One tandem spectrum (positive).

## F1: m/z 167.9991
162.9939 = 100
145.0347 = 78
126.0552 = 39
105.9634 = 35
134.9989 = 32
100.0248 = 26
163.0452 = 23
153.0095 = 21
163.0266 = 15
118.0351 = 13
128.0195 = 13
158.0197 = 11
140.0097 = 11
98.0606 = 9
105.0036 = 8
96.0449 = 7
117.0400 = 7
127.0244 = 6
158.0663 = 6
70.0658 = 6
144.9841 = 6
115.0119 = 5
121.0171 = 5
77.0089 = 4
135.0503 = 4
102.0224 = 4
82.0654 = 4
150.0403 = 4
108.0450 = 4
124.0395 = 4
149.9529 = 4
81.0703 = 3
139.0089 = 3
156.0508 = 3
Unassigned. RT 0.8 min.

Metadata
Source: Streptomyces scabies
Instrument: Q Exactive
Genotype: wild type
Medium: OBA
Extract: methanol
Data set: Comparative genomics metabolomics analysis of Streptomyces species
